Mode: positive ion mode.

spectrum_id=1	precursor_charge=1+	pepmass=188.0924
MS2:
x=106.0403 y=8 [C5H4N3+ loss of C4H6N2]
x=106.0525 y=8 [C6H6N2+•]
x=106.9047 y=13
x=119.9400 y=8
x=120.0555 y=14 [C6H6N3+ loss of C3H4N2]
x=123.9642 y=48
x=146.0713 y=12 [C8H8N3+ loss of CH2N2]
x=146.9800 y=28
x=147.0664 y=59 [C7H7N4+ loss of C2H3N]
x=147.0788 y=27 [C8H9N3+•]
x=147.9311 y=11
x=148.0740 y=10 [C7H8N4+•]
x=161.0827 y=11 [C8H9N4+ loss of HCN]
x=164.9913 y=10
x=165.0771 y=13
x=188.0923 y=100 [C9H10N5+ (precursor)]
ID: The ion is C9H10N5+. A better scan would help confirm this. RT 11.5 min.

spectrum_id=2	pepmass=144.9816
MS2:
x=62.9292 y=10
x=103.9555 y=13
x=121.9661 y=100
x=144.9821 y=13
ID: Reads as inorganic or metal-containing ion. RT 11.5 min.

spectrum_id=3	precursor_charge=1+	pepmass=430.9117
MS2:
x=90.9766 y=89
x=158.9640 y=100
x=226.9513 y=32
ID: Likely salt cluster ion: C6H6O12Na7+. RT 11.5 min.

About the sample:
Organism: Capra hircus
MS platform: Q Exactive
Study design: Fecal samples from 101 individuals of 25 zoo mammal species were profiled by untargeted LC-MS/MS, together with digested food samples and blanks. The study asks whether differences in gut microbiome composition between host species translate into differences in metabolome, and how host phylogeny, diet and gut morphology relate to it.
Extract: 50% methanol
Material: feces
Method: LC-MS/MS, Q Exactive, DDA
Study: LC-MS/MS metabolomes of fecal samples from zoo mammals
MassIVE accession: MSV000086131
